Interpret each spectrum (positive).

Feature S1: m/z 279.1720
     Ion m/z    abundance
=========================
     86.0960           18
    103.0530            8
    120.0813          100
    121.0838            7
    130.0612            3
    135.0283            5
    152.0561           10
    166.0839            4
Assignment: [M+H]+ of C15H22N2O3; a weak lead is H-Phe-Leu-OH, CC(C)CC(NC(=O)C(N)Cc1ccccc1)C(=O)O or something close to it. Confidence 0.54. Retention time: 3.5 min.
Fragment ions: 86.0960: C5H12N+ | 103.0530: C8H7+ | 120.0813: C8H10N+

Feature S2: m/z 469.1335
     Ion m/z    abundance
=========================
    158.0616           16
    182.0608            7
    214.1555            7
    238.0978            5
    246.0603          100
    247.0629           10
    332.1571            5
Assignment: Ion formula probably C21H25O12+. This scan alone may not settle the call. Confidence 0.89. Retention time: 3.6 min.

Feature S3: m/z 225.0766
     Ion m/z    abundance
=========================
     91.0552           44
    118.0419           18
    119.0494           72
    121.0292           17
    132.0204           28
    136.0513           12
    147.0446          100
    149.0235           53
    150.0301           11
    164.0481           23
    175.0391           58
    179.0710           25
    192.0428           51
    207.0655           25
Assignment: Tentatively Sinapic acid, COc1cc(C=CC(=O)O)cc(OC)c1O (C11H12O5, [M+H]+). Class: Cinnamic acids and derivatives. Confidence 0.56. Retention time: 3.7 min.
Structure candidates for C11H12O5 [M+H]+, most likely first: Sinapic acid, COc1cc(C=CC(=O)O)cc(OC)c1O (56%) | 3-(3-hydroxy-4,5-dimethoxyphenyl)prop-2-enoic acid, COc1cc(C=CC(=O)O)cc(O)c1OC (8%) | none of these (36%)
Fragment ions: 91.0552: C7H7+ | 119.0494: C8H7O+ | 121.0292: C7H5O2+ | 147.0446: C9H7O2+ loss of C2H6O3 | 149.0235: C8H5O3+ loss of C3H8O2 | 175.0391: C10H7O3+ loss of CH6O2 | 179.0710: C10H11O3+ loss of CH2O2 | 207.0655: C11H11O4+ loss of H2O

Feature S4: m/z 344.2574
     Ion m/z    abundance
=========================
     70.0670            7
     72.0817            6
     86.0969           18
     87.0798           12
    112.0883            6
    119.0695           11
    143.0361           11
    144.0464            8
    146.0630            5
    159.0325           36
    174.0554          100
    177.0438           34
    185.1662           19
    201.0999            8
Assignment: Ion formula probably C17H34N3O4+. This scan alone may not settle the call. Confidence 0.67. Retention time: 3.7 min.
Fragment ions: 70.0670: C4H8N+ | 72.0817: C4H10N+ | 86.0969: C5H12N+ | 87.0798: C5H11O+ | 119.0695: C5H11O3+ | 144.0464: C9H6NO+ | 174.0554: C10H8NO2+ | 185.1662: C10H21N2O+

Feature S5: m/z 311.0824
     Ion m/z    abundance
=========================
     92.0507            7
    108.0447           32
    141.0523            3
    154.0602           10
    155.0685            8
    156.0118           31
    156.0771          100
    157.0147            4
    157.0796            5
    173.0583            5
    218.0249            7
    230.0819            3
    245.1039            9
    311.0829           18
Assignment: Likely Sulfadimethoxine, COc1cc(NS(=O)(=O)c2ccc(N)cc2)nc(OC)n1 (C12H14N4O4S, [M+H]+). This scan alone may not settle the call. Confidence 0.72. Retention time: 4.3 min.
Structure candidates for C12H14N4O4S [M+H]+, most likely first: Sulfadimethoxine, COc1cc(NS(=O)(=O)c2ccc(N)cc2)nc(OC)n1 (72%) | sulphamoprine, COc1cc(OC)nc(NS(=O)(=O)c2ccc(N)cc2)n1 (8%) | Sulfadoxine, COc1ncnc(NS(=O)(=O)c2ccc(N)cc2)c1OC (5%) | none of these (15%)
Fragment ions: 92.0507: C6H6N+ from *c1ccc(N)cc1 | 108.0447: C6H6NO+ | 154.0602: C6H8N3O2+ from *Nc1cc(OC)nc(OC)n1 | 156.0118: C6H6NO2S+ from *S(=O)(=O)c1ccc(N)cc1 | 156.0771: C6H10N3O2+ from *Nc1cc(OC)nc(OC)n1 | 245.1039: C12H13N4O2+ loss of H2O2S | 311.0829: C12H15N4O4S+ (precursor)

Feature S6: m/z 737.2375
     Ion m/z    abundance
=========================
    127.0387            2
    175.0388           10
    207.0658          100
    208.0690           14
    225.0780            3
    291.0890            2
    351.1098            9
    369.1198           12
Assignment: C34H41O18+; most likely C34H42O19 as [M+H-H2O]+. No structure assigned. Class: Cinnamic acids and derivatives. Confidence 0.95. Retention time: 4.5 min.
Structure candidates for C34H42O19 [M+H-H2O]+, most likely first: 1,2-Disinapoylgentiobiose, COc1cc(C=CC(=O)OC2OC(COC3OC(CO)C(O)C(O)C3O)C(O)C(O)C2OC(=O)C=Cc2cc(OC)c(O)c(OC)c2)cc(OC)c1O (6%) | 3',6-Disinapoylsucrose, COc1cc(C=CC(=O)OCC2OC(OC3(CO)OC(CO)C(O)C3OC(=O)C=Cc3cc(OC)c(O)c(OC)c3)C(O)C(O)C2O)cc(OC)c1O (6%) | COc1cc(C=CC(=O)OCC2OC(CO)(OC3OC(CO)C(O)C(OC(=O)C=Cc4cc(OC)c(O)c(OC)c4)C3O)C(O)C2O)cc(OC)c1O (3%) | none of these (85%)
Fragment ions: 175.0388: C10H7O3+ | 207.0658: C11H11O4+ | 369.1198: C17H21O9+

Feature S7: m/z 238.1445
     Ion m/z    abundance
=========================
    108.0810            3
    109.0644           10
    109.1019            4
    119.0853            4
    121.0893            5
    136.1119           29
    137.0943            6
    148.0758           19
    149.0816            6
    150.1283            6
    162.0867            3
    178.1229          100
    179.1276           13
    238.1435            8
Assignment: C13H20NO3+; most likely C13H19NO3 as [M+H]+. No structure assigned. Confidence 0.85. Retention time: 5.5 min.
Fragment ions: 109.0644: C7H9O+ | 109.1019: C8H13+ | 136.1119: C9H14N+ | 137.0943: C9H13O+ | 148.0758: C9H10NO+ loss of C4H10O2 | 150.1283: C10H16N+ loss of C3H4O3 | 178.1229: C11H16NO+ loss of C2H4O2 | 238.1435: C13H20NO3+ (precursor)

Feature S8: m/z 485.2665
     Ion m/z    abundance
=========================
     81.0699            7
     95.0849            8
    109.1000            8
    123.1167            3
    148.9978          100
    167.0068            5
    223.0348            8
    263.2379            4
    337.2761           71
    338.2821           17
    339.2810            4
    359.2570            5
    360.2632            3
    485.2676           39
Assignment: C23H43NaO7P+; most likely C23H43O7P as [M+Na]+. No structure assigned. This ion alone may not settle the call. Confidence 0.81. Retention time: 7.4 min.
Fragment ions: 81.0699: C6H9+ | 148.9978: C2H7NaO4P+ | 167.0068: C2H9NaO5P+ | 263.2379: C18H31O+ | 337.2761: C21H37O3+ | 359.2570: C21H36NaO3+ | 485.2676: C23H43NaO7P+ (precursor)

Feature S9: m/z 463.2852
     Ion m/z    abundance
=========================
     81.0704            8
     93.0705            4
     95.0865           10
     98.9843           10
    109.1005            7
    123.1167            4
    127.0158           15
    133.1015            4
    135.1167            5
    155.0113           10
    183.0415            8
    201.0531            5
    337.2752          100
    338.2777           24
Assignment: [M+H]+ of C23H43O7P; a weak lead is CCCCCC=CCC=CCCCCCCCC(=O)OCC(O)COP(=O)(O)OCC or something close to it. Class: Glycerophospholipids. Confidence 0.53. Retention time: 7.4 min.
Structure candidates for C23H43O7P [M+H]+, most likely first: CCCCCC=CCC=CCCCCCCCC(=O)OCC(O)COP(=O)(O)OCC (41%) | CCCCCC=CCC=CCCCCCCCC(=O)OC(CO)COP(=O)(O)OCC (in silico) (5%) | none of these (54%)
Fragment ions: 81.0704: C6H9+ | 95.0865: C7H11+ | 98.9843: H4O4P+ | 109.1005: C8H13+ | 123.1167: C9H15+ | 127.0158: C2H8O4P+ | 133.1015: C10H13+ | 135.1167: C10H15+ | 183.0415: C5H12O5P+ | 337.2752: C21H37O3+

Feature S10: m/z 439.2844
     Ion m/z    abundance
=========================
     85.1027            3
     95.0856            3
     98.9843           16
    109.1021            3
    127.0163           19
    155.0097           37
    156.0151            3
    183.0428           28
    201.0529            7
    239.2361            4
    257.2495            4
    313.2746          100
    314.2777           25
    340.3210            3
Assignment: [M+H]+ of C21H43O7P; a weak lead is CCCCCCCCCCCCCCCC(=O)OCC(O)COP(=O)(O)OCC or something close to it. Confidence 0.69. Retention time: 7.8 min.
Structure candidates for C21H43O7P [M+H]+, most likely first: CCCCCCCCCCCCCCCC(=O)OCC(O)COP(=O)(O)OCC (69%) | CCCCCCCCCCCCCCCC(=O)OCC(O)COP(=O)(OC)OC (7%) | none of these (24%)
Fragment ions: 98.9843: H4O4P+ | 155.0097: C3H8O5P+ | 257.2495: C16H33O2+ | 313.2746: C19H37O3+

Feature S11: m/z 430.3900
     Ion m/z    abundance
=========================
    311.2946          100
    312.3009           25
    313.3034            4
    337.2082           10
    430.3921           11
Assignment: [M]+ of C25H52NO4; a weak lead is bis(2-hydroxyethyl)-methyl-(2-octadecanoyloxyethyl)azanium, CCCCCCCCCCCCCCCCCC(=O)OCC[N+](C)(CCO)CCO or something close to it. Confidence 0.62. Retention time: 8.0 min.
Structure candidates, most likely first: bis(2-hydroxyethyl)-methyl-(2-octadecanoyloxyethyl)azanium, CCCCCCCCCCCCCCCCCC(=O)OCC[N+](C)(CCO)CCO as [M]+ (62%) | 2-(2-prop-2-enoxyethoxy)ethyl octadecanoate, C=CCOCCOCCOC(=O)CCCCCCCCCCCCCCCCC as [M+NH4]+ (4%) | 2-[2-[2-(methylamino)ethoxy]ethoxy]ethyl octadecanoate, CCCCCCCCCCCCCCCCCC(=O)OCCOCCOCCNC as [M+H]+ (3%) | none of these (31%)
Fragment ions: 311.2946: C20H39O2+ | 430.3921: C25H52NO4+ (precursor)

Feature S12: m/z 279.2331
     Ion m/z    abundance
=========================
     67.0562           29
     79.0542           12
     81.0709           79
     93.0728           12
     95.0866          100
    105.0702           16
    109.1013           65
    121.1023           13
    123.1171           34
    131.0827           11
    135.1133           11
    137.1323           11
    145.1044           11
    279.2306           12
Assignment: Probably FA 18:3, C18H30O2, as [M+H]+. Confidence 0.81. Retention time: 8.2 min.
Fragment ions: 79.0542: C6H7+ | 81.0709: C6H9+ | 95.0866: C7H11+ | 105.0702: C8H9+ | 109.1013: C8H13+ | 121.1023: C9H13+ | 123.1171: C9H15+ | 137.1323: C10H17+ | 279.2306: C18H31O2+ (precursor)

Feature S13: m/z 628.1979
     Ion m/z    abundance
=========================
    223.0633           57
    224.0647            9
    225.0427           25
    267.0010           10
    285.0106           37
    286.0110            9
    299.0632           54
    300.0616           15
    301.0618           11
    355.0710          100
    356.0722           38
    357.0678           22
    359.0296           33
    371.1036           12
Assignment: Reads as siloxane background ion. Confidence 0.95. Retention time: 9.5 min.

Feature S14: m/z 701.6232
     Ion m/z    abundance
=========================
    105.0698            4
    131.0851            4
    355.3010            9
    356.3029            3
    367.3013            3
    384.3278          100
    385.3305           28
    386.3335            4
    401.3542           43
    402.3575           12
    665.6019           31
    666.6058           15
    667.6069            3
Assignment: Ion formula probably C44H81N2O4+. Confidence 0.67. Retention time: 9.6 min.
Structure candidates for C44H80N2O4 [M+H]+, most likely first: CCCCCCC(O)CCCCCCCCCCC(=O)NCc1cccc(CNC(=O)CCCCCCCCCCC(O)CCCCCC)c1 (28%) | CCCCCCC(O)CCCCCCCCCCC(=O)NCc1ccc(CNC(=O)CCCCCCCCCCC(O)CCCCCC)cc1 (17%) | CCCCCCCC(O)CCCCCCCCCC(=O)NCc1cccc(CNC(=O)CCCCCCCCCC(O)CCCCCCC)c1 (3%) | none of these (52%)
Fragment ions: 131.0851: C10H11+ | 355.3010: C25H39O+ | 384.3278: C26H42NO+ | 401.3542: C26H45N2O+ | 665.6019: C44H77N2O2+ loss of 2 H2O

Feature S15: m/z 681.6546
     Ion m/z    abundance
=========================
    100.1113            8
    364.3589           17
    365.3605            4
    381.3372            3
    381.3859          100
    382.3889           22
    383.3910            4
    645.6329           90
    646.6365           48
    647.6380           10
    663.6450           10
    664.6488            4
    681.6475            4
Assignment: [M+H]+ of C42H84N2O4; a weak lead is CCCCCCC(O)CCCCCCCCCCC(=O)NCCCCCCNC(=O)CCCCCCCCCCC(O)CCCCCC or something close to it. Confidence 0.51. Retention time: 9.6 min.
Structure candidates for C42H84N2O4 [M+H]+, most likely first: CCCCCCC(O)CCCCCCCCCCC(=O)NCCCCCCNC(=O)CCCCCCCCCCC(O)CCCCCC (51%) | CCCCCCCCC(O)CCCCCCCCC(=O)NCCCCCCNC(=O)CCCCCCCCC(O)CCCCCCCC (4%) | none of these (45%)
Fragment ions: 100.1113: C6H14N+ | 364.3589: C24H46NO+ | 381.3859: C24H49N2O+ | 645.6329: C42H81N2O2+ loss of 2 H2O | 663.6450: C42H83N2O3+ loss of H2O | 681.6475: C42H85N2O4+ (precursor)

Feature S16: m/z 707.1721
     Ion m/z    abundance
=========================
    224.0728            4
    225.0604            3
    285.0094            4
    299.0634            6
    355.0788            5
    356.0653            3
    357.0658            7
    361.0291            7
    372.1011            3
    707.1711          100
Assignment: Reads as siloxane background ion. This scan alone may not settle the call. Confidence 0.93. Retention time: 10.0 min.

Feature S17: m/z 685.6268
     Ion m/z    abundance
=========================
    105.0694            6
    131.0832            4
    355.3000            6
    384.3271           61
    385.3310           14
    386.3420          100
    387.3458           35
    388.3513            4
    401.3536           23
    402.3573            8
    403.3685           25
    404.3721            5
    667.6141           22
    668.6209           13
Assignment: Ion formula probably C44H81N2O3+. Confidence 0.59. Retention time: 11.1 min.
Structure candidates for C44H80N2O3 [M+H]+, most likely first: CCCCCCCCCCCCCCCCCC(=O)NCc1cccc(CNC(=O)CCCCCCCCCCC(O)CCCCCC)c1 (26%) | none of these (74%)
Fragment ions: 105.0694: C8H9+ | 384.3271: C26H42NO+ | 386.3420: C26H44NO+ | 401.3536: C26H45N2O+ | 403.3685: C26H47N2O+ | 667.6141: C44H79N2O2+ loss of H2O

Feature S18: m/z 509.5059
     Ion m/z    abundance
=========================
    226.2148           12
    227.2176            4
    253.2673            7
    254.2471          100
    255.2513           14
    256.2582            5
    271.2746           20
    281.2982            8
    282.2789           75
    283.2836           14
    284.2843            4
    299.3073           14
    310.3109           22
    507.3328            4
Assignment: [M+H]+ of C32H64N2O2; a weak lead is N-[2-(tetradecanoylamino)ethyl]hexadecanamide, CCCCCCCCCCCCCCCC(=O)NCCNC(=O)CCCCCCCCCCCCC or something close to it. Class: Fatty Acyls. Confidence 0.50. Retention time: 11.2 min.
Structure candidates for C32H64N2O2 [M+H]+, most likely first: N-[2-(tetradecanoylamino)ethyl]hexadecanamide, CCCCCCCCCCCCCCCC(=O)NCCNC(=O)CCCCCCCCCCCCC (50%) | none of these (50%)
Fragment ions: 226.2148: C14H28NO+ | 254.2471: C16H32NO+ | 271.2746: C16H35N2O+ | 281.2982: C18H37N2+ | 282.2789: C18H36NO+ | 299.3073: C18H39N2O+ | 310.3109: C20H40NO+

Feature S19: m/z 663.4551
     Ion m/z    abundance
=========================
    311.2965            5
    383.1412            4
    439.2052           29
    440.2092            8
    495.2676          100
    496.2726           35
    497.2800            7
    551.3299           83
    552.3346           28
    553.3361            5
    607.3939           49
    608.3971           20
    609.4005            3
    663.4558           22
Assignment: Likely Tris(2,4-di-tert-butylphenyl)phosphate, CC(C)(C)c1ccc(OP(=O)(Oc2ccc(C(C)(C)C)cc2C(C)(C)C)Oc2ccc(C(C)(C)C)cc2C(C)(C)C)c(C(C)(C)C)c1 (C42H63O4P, [M+H]+). Confidence 0.84. Retention time: 11.8 min.
Structure candidates for C42H63O4P [M+H]+, most likely first: Tris(2,4-di-tert-butylphenyl)phosphate, CC(C)(C)c1ccc(OP(=O)(Oc2ccc(C(C)(C)C)cc2C(C)(C)C)Oc2ccc(C(C)(C)C)cc2C(C)(C)C)c(C(C)(C)C)c1 (84%) | none of these (16%)
Fragment ions: 383.1412: C22H24O4P+ | 439.2052: C26H32O4P+ | 495.2676: C30H40O4P+ | 497.2800: C30H42O4P+ | 551.3299: C34H48O4P+ | 607.3939: C38H56O4P+ loss of C4H8 | 663.4558: C42H64O4P+ (precursor)

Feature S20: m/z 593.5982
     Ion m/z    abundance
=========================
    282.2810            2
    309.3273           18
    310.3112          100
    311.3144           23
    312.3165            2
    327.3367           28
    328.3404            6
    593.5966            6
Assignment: Likely CCCCCCCCCCCCCCCCCC(=O)NCCNC(=O)CCCCCCCCCCCCCCCCC or a close isomer (C38H76N2O2, [M+H]+). Confidence 0.75. Retention time: 11.9 min.
Structure candidates for C38H76N2O2 [M+H]+, most likely first: CCCCCCCCCCCCCCCCCC(=O)NCCNC(=O)CCCCCCCCCCCCCCCCC (75%) | none of these (25%)
Fragment ions: 309.3273: C20H41N2+ | 310.3112: C20H40NO+ | 327.3367: C20H43N2O+ | 593.5966: C38H77N2O2+ (precursor)

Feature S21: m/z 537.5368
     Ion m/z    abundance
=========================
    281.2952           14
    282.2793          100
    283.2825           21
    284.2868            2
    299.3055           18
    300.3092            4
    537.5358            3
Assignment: [M+H]+ of C34H68N2O2; a weak lead is N-[2-(hexadecanoylamino)ethyl]hexadecanamide, CCCCCCCCCCCCCCCC(=O)NCCNC(=O)CCCCCCCCCCCCCCC or something close to it. Confidence 0.68. Retention time: 12.0 min.
Structure candidates for C34H68N2O2 [M+H]+, most likely first: N-[2-(hexadecanoylamino)ethyl]hexadecanamide, CCCCCCCCCCCCCCCC(=O)NCCNC(=O)CCCCCCCCCCCCCCC (68%) | none of these (32%)
Fragment ions: 281.2952: C18H37N2+ | 282.2793: C18H36NO+ | 299.3055: C18H39N2O+ | 537.5358: C34H69N2O2+ (precursor)

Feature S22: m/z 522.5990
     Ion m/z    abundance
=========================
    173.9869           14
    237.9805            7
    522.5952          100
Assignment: The ion is C36H76N+. This scan alone may not settle the call. Retention time: 12.9 min.

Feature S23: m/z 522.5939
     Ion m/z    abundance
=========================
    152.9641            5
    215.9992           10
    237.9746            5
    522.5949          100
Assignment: Ion formula probably C36H76N+. Retention time: 12.9 min.

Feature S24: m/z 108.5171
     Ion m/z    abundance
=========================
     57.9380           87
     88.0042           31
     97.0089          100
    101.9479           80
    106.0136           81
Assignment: Reads as inorganic or metal-containing ion. This scan alone may not settle the call. Confidence 0.74. Retention time: 13.2 min.

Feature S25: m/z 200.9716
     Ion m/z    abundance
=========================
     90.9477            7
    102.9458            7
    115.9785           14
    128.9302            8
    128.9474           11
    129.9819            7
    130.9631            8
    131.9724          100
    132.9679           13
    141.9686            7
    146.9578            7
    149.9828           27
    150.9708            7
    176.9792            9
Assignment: Reads as inorganic or metal-containing ion. Confidence 0.80. Retention time: 13.4 min.

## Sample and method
Source given for the study: food metagenome
Acquired on: maXis
Study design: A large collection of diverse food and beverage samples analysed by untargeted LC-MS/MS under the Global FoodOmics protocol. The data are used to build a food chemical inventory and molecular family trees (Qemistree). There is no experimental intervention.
Method: dilution 1x
Title: GFOP - subsets - Qemistree
Keywords: food, global foodomics
